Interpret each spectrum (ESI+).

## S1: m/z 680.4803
495.266 (100, C30H40O4P+), 439.203 (52, C26H32O4P+), 607.391 (50, C38H56O4P+ (loss of C4H11N)), 551.329 (48, C34H48O4P+), 663.456 (31, C42H64O4P+ (loss of NH3)), 383.142 (27, C22H24O4P+), 327.078 (11, C18H16O4P+)
-> Likely Tris(2,4-di-tert-butylphenyl)phosphate, CC(C)(C)c1ccc(OP(=O)(Oc2ccc(C(C)(C)C)cc2C(C)(C)C)Oc2ccc(C(C)(C)C)cc2C(C)(C)C)c(C(C)(C)C)c1 (C42H63O4P, [M+NH4]+). Likely class: Organic phosphoric acids and derivatives. Estimated probability 0.84. It comes off at 6.9 min.
Structure candidates for C42H63O4P [M+NH4]+, most likely first: Tris(2,4-di-tert-butylphenyl)phosphate, CC(C)(C)c1ccc(OP(=O)(Oc2ccc(C(C)(C)C)cc2C(C)(C)C)Oc2ccc(C(C)(C)C)cc2C(C)(C)C)c(C(C)(C)C)c1 0.84; none of these 0.16

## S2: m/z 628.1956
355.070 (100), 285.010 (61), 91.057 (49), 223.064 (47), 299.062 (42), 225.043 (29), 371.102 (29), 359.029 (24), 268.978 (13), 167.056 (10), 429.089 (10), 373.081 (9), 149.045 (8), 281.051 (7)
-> Reads as siloxane background ion. Estimated probability 0.95. It comes off at 6.8 min.

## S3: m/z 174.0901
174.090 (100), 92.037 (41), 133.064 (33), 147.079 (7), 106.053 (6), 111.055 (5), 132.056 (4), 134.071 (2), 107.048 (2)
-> Mass differences fit HCN to 147.079. By mass alone: 134.071 C7H8N3+, 132.056 C7H6N3+. Formula: undetermined. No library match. It comes off at 7.7 min.

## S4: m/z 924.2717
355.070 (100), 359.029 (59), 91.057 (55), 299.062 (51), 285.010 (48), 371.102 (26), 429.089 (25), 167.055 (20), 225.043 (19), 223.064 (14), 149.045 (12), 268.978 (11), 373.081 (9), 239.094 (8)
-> Reads as siloxane background ion. Estimated probability 0.95. It comes off at 7.1 min.

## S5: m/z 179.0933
137.082 (100, C6H9N4+ (loss of C2H2O)), 179.093 (27, C8H11N4O+ precursor), 95.060 (22, C5H7N2+ (loss of C3H4N2O)), 81.045 (21, C4H5N2+ (loss of C4H6N2O)), 138.103 (14), 161.082 (13, C8H9N4+ (loss of H2O)), 162.103 (10), 97.076 (8, C5H9N2+ (loss of C3H2N2O)), 136.087 (8, C7H10N3+ (loss of HNCO)), 124.087 (7, C6H10N3+ (loss of C2HNO)), 122.071 (7, C6H8N3+ (loss of C2H3NO)), 110.072 (6, C5H8N3+ (loss of C3H3NO)), 138.067 (5, C6H8N3O+ (loss of C2H3N)), 120.056 (5, C6H6N3+ (loss of C2H5NO))
-> Likely formula C8H10N4O ([M+H]+, ion C8H11N4O+). Estimated probability 0.81. It comes off at 7.7 min.

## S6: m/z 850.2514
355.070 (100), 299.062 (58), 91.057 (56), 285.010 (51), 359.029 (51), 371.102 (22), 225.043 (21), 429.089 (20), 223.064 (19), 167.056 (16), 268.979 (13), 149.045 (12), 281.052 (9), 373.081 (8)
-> Reads as siloxane background ion. Estimated probability 0.95. It comes off at 7.2 min.

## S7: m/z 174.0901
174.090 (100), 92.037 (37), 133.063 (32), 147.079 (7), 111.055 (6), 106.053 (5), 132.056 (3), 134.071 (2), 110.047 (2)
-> Mass differences fit HCN to 147.079. By mass alone: 132.056 C7H6N3+. Formula: undetermined. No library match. It comes off at 7.2 min.

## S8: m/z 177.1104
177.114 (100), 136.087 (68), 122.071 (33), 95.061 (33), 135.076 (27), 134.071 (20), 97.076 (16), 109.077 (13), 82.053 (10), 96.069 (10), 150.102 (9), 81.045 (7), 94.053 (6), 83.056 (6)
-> By mass alone: 97.076 C5H9N2+, 95.061 C5H7N2+, 81.045 C4H5N2+. Formula: undetermined. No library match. It comes off at 7.7 min.

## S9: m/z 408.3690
195.123 (100, C8H19O5+), 89.060 (84), 133.086 (48), 177.112 (10), 151.097 (8, C6H15O4+), 107.070 (6, C4H11O3+)
-> Tentatively 2-[2-[2-(2-tetradecoxyethoxy)ethoxy]ethoxy]ethanol, CCCCCCCCCCCCCCOCCOCCOCCOCCO or a related isomer (C22H46O5, [M+NH4]+). Likely class: Organooxygen compounds. Estimated probability 0.65. It comes off at 6.6 min.
Structure candidates for C22H46O5 [M+NH4]+, most likely first: 2-[2-[2-(2-tetradecoxyethoxy)ethoxy]ethoxy]ethanol, CCCCCCCCCCCCCCOCCOCCOCCOCCO 0.65; none of these 0.35

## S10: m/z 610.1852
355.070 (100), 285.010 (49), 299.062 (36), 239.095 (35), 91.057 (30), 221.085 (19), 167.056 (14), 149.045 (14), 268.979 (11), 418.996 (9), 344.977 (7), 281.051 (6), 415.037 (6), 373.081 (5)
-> Reads as siloxane background ion. Estimated probability 0.95. It comes off at 7.7 min.

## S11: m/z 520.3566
363.172 (100, C20H28O4P+), 307.110 (56, C16H20O4P+), 299.063 (53), 300.063 (49), 419.235 (42, C24H36O4P+), 251.047 (38, C12H12O4P+), 149.045 (19), 167.056 (14), 91.057 (14), 475.297 (12, C28H44O4P+ (loss of C2H7N)), 344.977 (11), 281.052 (9), 345.976 (8), 282.053 (8)
-> [M+NH4]+ of C30H47O4P; best candidate, uncertain: bis(2,4-ditert-butylphenyl) ethyl phosphate, CCOP(=O)(Oc1ccc(C(C)(C)C)cc1C(C)(C)C)Oc1ccc(C(C)(C)C)cc1C(C)(C)C. This scan alone may not settle the call. Estimated probability 0.69. It comes off at 6.5 min.
Structure candidates for C30H47O4P [M+NH4]+, most likely first: bis(2,4-ditert-butylphenyl) ethyl phosphate, CCOP(=O)(Oc1ccc(C(C)(C)C)cc1C(C)(C)C)Oc1ccc(C(C)(C)C)cc1C(C)(C)C 0.69; none of these 0.31

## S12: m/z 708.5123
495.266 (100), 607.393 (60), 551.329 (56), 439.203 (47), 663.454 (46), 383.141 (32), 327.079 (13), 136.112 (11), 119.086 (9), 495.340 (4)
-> Mass differences fit C2H7N to 663.454. By mass alone: 136.112 C9H14N+, 119.086 C9H11+. Candidate ion formulas, none certain: C44H71NO4P+ 0.09. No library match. It comes off at 6.8 min.

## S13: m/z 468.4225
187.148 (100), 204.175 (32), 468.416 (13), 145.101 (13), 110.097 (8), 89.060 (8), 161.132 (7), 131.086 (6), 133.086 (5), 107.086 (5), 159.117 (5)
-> By mass alone: 161.132 C12H17+, 145.101 C11H13+, 133.086 C6H13O3+, 131.086 C10H11+, 110.097 C7H12N+, 89.060 C4H9O2+. Candidate ion formulas, none certain: C32H54NO+ 0.22. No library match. It comes off at 6.6 min.

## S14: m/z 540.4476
89.060 (100), 133.086 (76), 327.202 (42, C14H31O8+), 177.112 (18)
-> Tentatively CCCCCCCCCCCCCCOCCOCCOCCOCCOCCOCCOCCO or a related isomer (C28H58O8, [M+NH4]+). Likely class: Organooxygen compounds. Estimated probability 0.61. It comes off at 6.6 min.
Structure candidates for C28H58O8 [M+NH4]+, most likely first: CCCCCCCCCCCCCCOCCOCCOCCOCCOCCOCCOCCO 0.61; none of these 0.39

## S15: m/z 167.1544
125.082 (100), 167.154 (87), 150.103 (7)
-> Ion formula probably C10H19N2+. The call may need more than this one scan. Much of the strong signal is not assigned to this ion. It comes off at 7.4 min.

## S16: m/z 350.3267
151.097 (100, C6H15O4+), 89.060 (75), 133.086 (14)
-> Tentatively 2-[2-(2-tridecoxyethoxy)ethoxy]ethanol, CCCCCCCCCCCCCOCCOCCOCCO or a related isomer (C19H40O4, [M+NH4]+). Likely class: Organooxygen compounds. Estimated probability 0.50. It comes off at 6.5 min.
Structure candidates for C19H40O4 [M+NH4]+, most likely first: 2-[2-(2-tridecoxyethoxy)ethoxy]ethanol, CCCCCCCCCCCCCOCCOCCOCCO 0.50; 2-[2-(2-tridecan-2-yloxyethoxy)ethoxy]ethanol, CCCCCCCCCCCC(C)OCCOCCOCCO 0.09; none of these 0.41

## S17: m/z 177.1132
177.113 (100, C9H13N4+ precursor), 136.086 (68), 95.061 (34, C5H7N2+ (loss of C4H6N2)), 122.071 (29, C6H8N3+ (loss of C3H5N)), 135.076 (22), 134.071 (16, C7H8N3+ (loss of C2H5N)), 97.076 (13, C5H9N2+ (loss of C4H4N2)), 150.103 (12, C8H12N3+ (loss of HCN)), 109.076 (10, C6H9N2+ (loss of C3H4N2)), 160.087 (10, C9H10N3+ (loss of NH3)), 82.053 (9), 83.061 (9, C4H7N2+ (loss of C5H6N2)), 137.095 (8, C7H11N3+•), 96.069 (8)
-> The ion is C9H13N4+. Estimated probability 1.00. It comes off at 7.8 min.

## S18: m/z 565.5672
310.311 (100, C20H40NO+), 282.279 (99, C18H36NO+), 281.295 (31, C18H37N2+), 309.327 (25, C20H41N2+), 299.306 (22, C18H39N2O+), 327.337 (18, C20H43N2O+), 565.567 (14, C36H73N2O2+ precursor)
-> Likely N-[2-(hexadecanoylamino)ethyl]octadecanamide, CCCCCCCCCCCCCCCCCC(=O)NCCNC(=O)CCCCCCCCCCCCCCC or a close isomer (C36H72N2O2, [M+H]+). Likely class: Fatty Acyls. Estimated probability 0.73. It comes off at 7.0 min.
Structure candidates for C36H72N2O2 [M+H]+, most likely first: N-[2-(hexadecanoylamino)ethyl]octadecanamide, CCCCCCCCCCCCCCCCCC(=O)NCCNC(=O)CCCCCCCCCCCCCCC 0.73; none of these 0.27

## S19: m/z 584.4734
89.060 (100, C4H9O2+), 133.086 (70, C6H13O3+), 371.228 (26, C16H35O9+), 177.112 (19, C8H17O4+), 87.044 (5, C4H7O2+)
-> Tentatively CCCCCCCCCCCCCCOCCOCCOCCOCCOCCOCCOCCOCCO or a related isomer (C30H62O9, [M+NH4]+). Likely class: Organooxygen compounds. Estimated probability 0.60. It comes off at 6.6 min.
Structure candidates for C30H62O9 [M+NH4]+, most likely first: CCCCCCCCCCCCCCOCCOCCOCCOCCOCCOCCOCCOCCO 0.60; none of these 0.40

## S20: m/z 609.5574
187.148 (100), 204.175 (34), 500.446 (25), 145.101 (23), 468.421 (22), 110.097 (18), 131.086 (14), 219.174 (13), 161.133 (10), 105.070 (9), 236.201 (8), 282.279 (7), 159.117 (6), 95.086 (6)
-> By mass alone: 161.133 C12H17+, 159.117 C12H15+, 145.101 C11H13+, 131.086 C10H11+, 110.097 C7H12N+, 105.070 C8H9+, 95.086 C7H11+. Candidate ion formulas, none certain: C37H73N2O4+ 0.44. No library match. It comes off at 6.6 min.

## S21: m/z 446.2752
446.275 (100, C22H40NO8+ precursor), 201.112 (81, C10H17O4+), 401.217 (48, C20H33O8+ (loss of C2H7N)), 129.055 (26), 111.044 (19, C6H7O2+), 147.066 (17, C6H11O4+), 329.159 (17, C16H25O7+), 360.031 (16), 183.102 (13, C10H15O3+), 91.057 (11), 359.028 (11), 91.890 (10), 101.060 (8, C5H9O2+), 167.056 (6, C5H11O6+)
-> Ion formula probably C22H40NO8+. Estimated probability 0.77. It comes off at 6.8 min.

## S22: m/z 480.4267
239.149 (100, C10H23O6+), 89.060 (44), 133.086 (43), 480.428 (12, C26H58NO6+ precursor), 177.112 (8), 371.165 (6), 195.124 (4, C8H19O5+)
-> Tentatively 2-[2-[2-[2-(2-hexadecoxyethoxy)ethoxy]ethoxy]ethoxy]ethanol, CCCCCCCCCCCCCCCCOCCOCCOCCOCCOCCO or a related isomer (C26H54O6, [M+NH4]+). Likely class: Organooxygen compounds. Estimated probability 0.55. It comes off at 6.7 min.
Structure candidates for C26H54O6 [M+NH4]+, most likely first: 2-[2-[2-[2-(2-hexadecoxyethoxy)ethoxy]ethoxy]ethoxy]ethanol, CCCCCCCCCCCCCCCCOCCOCCOCCOCCOCCO 0.55; CCCCCCCCCCCCCCC(C)OCCOCCOCCOCCOCCO (in silico) 0.04; none of these 0.41

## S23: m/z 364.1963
201.112 (100, C10H17O4+), 129.055 (45), 111.044 (41, C6H7O2+), 147.065 (36, C6H11O4+), 101.060 (19, C5H9O2+), 183.101 (13, C10H15O3+), 329.159 (9, C16H25O7+ (loss of H2O + NH3))
-> Tentatively 6-[4-(5-carboxypentanoyloxy)butoxy]-6-oxohexanoic acid, O=C(O)CCCCC(=O)OCCCCOC(=O)CCCCC(=O)O or a related isomer (C16H26O8, [M+NH4]+). Likely class: Carboxylic acids and derivatives. Estimated probability 0.51. It comes off at 7.7 min.
Structure candidates for C16H26O8 [M+NH4]+, most likely first: 6-[4-(5-carboxypentanoyloxy)butoxy]-6-oxohexanoic acid, O=C(O)CCCCC(=O)OCCCCOC(=O)CCCCC(=O)O 0.37; 6-[3-(5-carboxypentanoyloxy)butoxy]-6-oxohexanoic acid, CC(CCOC(=O)CCCCC(=O)O)OC(=O)CCCCC(=O)O 0.15; none of these 0.48

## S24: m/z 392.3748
151.097 (100, C6H15O4+), 215.128 (70), 89.060 (38), 143.070 (30), 111.044 (30), 161.081 (20), 149.024 (19), 115.075 (18, C6H11O2+), 133.086 (14), 150.027 (9), 183.102 (8), 129.055 (7), 195.123 (7), 259.825 (5)
-> Tentatively 2-[2-(2-hexadecoxyethoxy)ethoxy]ethanol, CCCCCCCCCCCCCCCCOCCOCCOCCO or a related isomer (C22H46O4, [M+NH4]+). Estimated probability 0.50. It comes off at 6.7 min.
Structure candidates for C22H46O4 [M+NH4]+, most likely first: 2-[2-(2-hexadecoxyethoxy)ethoxy]ethanol, CCCCCCCCCCCCCCCCOCCOCCOCCO 0.31; none of these 0.69

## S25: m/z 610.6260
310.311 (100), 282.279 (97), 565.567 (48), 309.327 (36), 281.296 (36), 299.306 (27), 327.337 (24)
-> Mass differences fit C2H7N to 565.567. Candidate ion formulas, none certain: C38H80N3O2+ 0.80. Top candidate: [M+H]+ of C38H79N3O2. If C38H80N3O2+: fragments: 565.567 C36H73N2O2+, 327.337 C20H43N2O+, 310.311 C20H40NO+, 309.327 C20H41N2+, 299.306 C18H39N2O+, 282.279 C18H36NO+, 281.296 C18H37N2+. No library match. It comes off at 7.1 min.

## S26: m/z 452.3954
89.060 (100), 133.086 (72), 239.149 (57, C10H23O6+), 177.112 (10), 435.369 (8, C24H51O6+ (loss of NH3)), 371.165 (7), 91.889 (5), 85.101 (5, C6H13+)
-> Likely CCCCCCCCCCCCCCOCCOCCOCCOCCOCCO or a close isomer (C24H50O6, [M+NH4]+). Likely class: Organooxygen compounds. Estimated probability 0.74. It comes off at 6.7 min.
Structure candidates for C24H50O6 [M+NH4]+, most likely first: CCCCCCCCCCCCCCOCCOCCOCCOCCOCCO 0.74; none of these 0.26

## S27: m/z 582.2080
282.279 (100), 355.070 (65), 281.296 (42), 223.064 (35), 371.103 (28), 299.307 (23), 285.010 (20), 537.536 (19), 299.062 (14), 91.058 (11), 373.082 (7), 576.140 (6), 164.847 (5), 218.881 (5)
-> Reads as siloxane background ion. Estimated probability 0.95. It comes off at 6.5 min.

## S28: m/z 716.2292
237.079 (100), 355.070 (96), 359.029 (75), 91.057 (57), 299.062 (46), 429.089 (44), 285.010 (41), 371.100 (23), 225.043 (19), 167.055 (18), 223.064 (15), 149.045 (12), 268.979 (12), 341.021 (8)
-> Reads as siloxane background ion. Estimated probability 0.95. It comes off at 6.7 min.

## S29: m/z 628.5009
89.060 (100, C4H9O2+), 133.086 (71, C6H13O3+), 415.254 (21, C18H39O10+), 177.112 (17, C8H17O4+), 87.044 (6, C4H7O2+)
-> Tentatively CCCCCCCCCCCCCCOCCOCCOCCOCCOCCOCCOCCOCCOCCO or a related isomer (C32H66O10, [M+NH4]+). Likely class: Organooxygen compounds. Estimated probability 0.65. It comes off at 6.6 min.
Structure candidates for C32H66O10 [M+NH4]+, most likely first: CCCCCCCCCCCCCCOCCOCCOCCOCCOCCOCCOCCOCCOCCO 0.65; none of these 0.35

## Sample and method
Instrument: Q Exactive
Study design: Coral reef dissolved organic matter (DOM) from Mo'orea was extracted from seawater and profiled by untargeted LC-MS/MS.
Run type: blank
Method: Q Exactive LC-MS/MS, PPL extract
Dataset: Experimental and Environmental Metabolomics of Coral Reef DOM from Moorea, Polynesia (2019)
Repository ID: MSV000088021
